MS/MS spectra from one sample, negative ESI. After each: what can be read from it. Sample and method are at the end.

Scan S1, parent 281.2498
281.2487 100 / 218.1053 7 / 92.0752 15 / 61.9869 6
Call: Best ion formula, uncertain: C18H33O2-. Possibly formed in the source. RT = 480 s Energy setting: 24.

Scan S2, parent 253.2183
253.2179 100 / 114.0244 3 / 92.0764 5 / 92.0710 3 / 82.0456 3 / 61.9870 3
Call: Best ion formula, uncertain: C16H29O2-. RT = 496 s Energy setting: 24.

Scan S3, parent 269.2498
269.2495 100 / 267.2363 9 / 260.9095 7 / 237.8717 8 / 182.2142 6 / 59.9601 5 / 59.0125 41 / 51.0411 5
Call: The ion is C17H33O2-. A better scan would help confirm this. The spectrum may be mixed. RT = 477 s Energy setting: 24.

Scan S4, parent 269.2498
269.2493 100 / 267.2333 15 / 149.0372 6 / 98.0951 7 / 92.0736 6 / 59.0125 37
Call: The ion is C17H33O2-. The spectrum may be mixed. RT = 497 s Energy setting: 24.

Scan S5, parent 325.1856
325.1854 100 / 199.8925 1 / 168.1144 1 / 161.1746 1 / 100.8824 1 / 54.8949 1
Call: Best ion formula, uncertain: C18H29O3S-. A better scan would help confirm this. RT = 481 s Energy setting: 24.

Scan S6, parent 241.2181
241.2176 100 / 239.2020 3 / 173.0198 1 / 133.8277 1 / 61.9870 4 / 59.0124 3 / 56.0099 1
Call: Best ion formula, uncertain: C15H29O2-. A better scan would help confirm this. RT = 497 s Energy setting: 24.

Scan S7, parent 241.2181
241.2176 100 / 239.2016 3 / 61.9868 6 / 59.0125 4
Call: The ion is C15H29O2-. A better scan would help confirm this. RT = 486 s Energy setting: 24.

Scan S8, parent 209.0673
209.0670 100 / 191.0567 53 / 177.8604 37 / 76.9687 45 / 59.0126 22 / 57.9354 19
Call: Best ion formula, uncertain: C7H13O7-. RT = 501 s Energy setting: 24.

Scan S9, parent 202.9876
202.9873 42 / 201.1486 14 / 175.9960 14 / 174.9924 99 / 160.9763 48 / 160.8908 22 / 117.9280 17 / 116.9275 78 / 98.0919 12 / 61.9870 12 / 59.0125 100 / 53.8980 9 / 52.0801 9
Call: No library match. No formula scored well. Neutral losses: CO to 174.9924, C2H2O to 160.9763. RT = 500 s Energy setting: 24.

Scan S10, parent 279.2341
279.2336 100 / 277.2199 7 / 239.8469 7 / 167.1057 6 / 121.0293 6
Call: The ion is C18H31O2-. A better scan would help confirm this. RT = 500 s Energy setting: 24.

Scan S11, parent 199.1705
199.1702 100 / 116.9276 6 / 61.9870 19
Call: The ion is C12H23O2-. A better scan would help confirm this. RT = 498 s Energy setting: 24.

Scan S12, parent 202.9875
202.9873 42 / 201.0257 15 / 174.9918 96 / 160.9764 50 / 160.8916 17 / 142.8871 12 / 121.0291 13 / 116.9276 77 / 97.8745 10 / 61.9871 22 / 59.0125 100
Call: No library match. No formula scored well. Neutral losses: CO to 174.9918, C2H2O to 160.9764. RT = 477 s Energy setting: 24.

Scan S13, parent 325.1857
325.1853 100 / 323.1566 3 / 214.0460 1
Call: Best ion formula, uncertain: C18H29O3S-. A better scan would help confirm this. RT = 492 s Energy setting: 24.

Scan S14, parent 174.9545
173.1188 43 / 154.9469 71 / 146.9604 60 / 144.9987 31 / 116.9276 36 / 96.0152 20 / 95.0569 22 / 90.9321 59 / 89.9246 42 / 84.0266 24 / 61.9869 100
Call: Reads as inorganic or metal-containing ion. (p = 0.80). RT = 476 s Energy setting: 24.

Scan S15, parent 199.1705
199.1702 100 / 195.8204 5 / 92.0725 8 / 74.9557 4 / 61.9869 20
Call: Best ion formula, uncertain: C12H23O2-. A better scan would help confirm this. RT = 487 s Energy setting: 24.

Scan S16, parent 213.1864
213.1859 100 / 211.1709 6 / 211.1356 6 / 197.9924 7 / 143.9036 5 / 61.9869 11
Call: Best ion formula, uncertain: C13H25O2-. A better scan would help confirm this. RT = 476 s Energy setting: 24.

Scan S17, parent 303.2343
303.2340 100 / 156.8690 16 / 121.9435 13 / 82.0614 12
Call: The ion is C20H31O2-. A better scan would help confirm this. RT = 479 s Energy setting: 24.

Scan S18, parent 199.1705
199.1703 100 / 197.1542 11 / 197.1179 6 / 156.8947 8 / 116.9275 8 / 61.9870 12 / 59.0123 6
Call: Best ion formula, uncertain: C12H23O2-. A better scan would help confirm this. RT = 476 s Energy setting: 24.

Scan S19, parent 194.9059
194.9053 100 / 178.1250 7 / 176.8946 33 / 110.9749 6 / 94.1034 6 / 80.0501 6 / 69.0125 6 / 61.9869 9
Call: Reads as inorganic or metal-containing ion. A better scan would help confirm this. (p = 0.78). RT = 477 s Energy setting: 24.

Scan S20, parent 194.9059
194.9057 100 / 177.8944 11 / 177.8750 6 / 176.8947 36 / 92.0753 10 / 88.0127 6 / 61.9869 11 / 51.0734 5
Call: Reads as inorganic or metal-containing ion. (p = 0.80). RT = 499 s Energy setting: 24.

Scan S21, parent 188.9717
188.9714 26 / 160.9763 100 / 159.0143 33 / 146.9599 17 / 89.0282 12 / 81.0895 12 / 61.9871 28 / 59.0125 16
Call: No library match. No formula scored well. Neutral losses: CO to 160.9763, C2H2O to 146.9599. RT = 489 s Energy setting: 24.

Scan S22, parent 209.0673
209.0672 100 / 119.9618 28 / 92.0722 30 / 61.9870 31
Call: Best ion formula, uncertain: C7H13O7-. A better scan would help confirm this. RT = 490 s Energy setting: 24.

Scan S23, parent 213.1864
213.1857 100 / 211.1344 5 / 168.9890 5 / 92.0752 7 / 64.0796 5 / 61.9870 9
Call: Best ion formula, uncertain: C13H25O2-. A better scan would help confirm this. RT = 497 s Energy setting: 24.

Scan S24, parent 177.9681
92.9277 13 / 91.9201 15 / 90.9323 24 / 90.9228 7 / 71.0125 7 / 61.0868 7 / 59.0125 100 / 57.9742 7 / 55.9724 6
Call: Reads as inorganic or metal-containing ion. (p = 0.80). RT = 500 s Energy setting: 24.

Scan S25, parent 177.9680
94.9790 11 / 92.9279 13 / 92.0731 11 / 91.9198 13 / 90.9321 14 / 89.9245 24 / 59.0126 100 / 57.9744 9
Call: Reads as inorganic or metal-containing ion. (p = 0.80). RT = 489 s Energy setting: 24.

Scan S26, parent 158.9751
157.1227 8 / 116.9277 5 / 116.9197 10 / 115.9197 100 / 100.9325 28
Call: Reads as inorganic or metal-containing ion. (p = 0.80). RT = 491 s Energy setting: 24.

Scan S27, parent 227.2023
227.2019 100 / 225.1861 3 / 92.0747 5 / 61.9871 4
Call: The ion is C14H27O2-. A better scan would help confirm this. RT = 484 s Energy setting: 24.

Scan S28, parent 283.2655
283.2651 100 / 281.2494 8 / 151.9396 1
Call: The ion is C18H35O2-. A better scan would help confirm this. RT = 496 s Energy setting: 24.

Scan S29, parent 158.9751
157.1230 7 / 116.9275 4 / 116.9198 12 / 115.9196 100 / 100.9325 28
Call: Reads as inorganic or metal-containing ion. (p = 0.80). RT = 480 s Energy setting: 24.

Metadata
Organism: Homo sapiens
Instrument: Thermo Q Exactive Orbitrap
This injection: material: cultured cells; strain: THP1; genotype: IFITM3 overexpression; chromatography: Reversed phase; ACQUITY UPLC HSS T3 (150 x 2.1mm,1.8um); group: THP1 Oe-IFITM3
Project: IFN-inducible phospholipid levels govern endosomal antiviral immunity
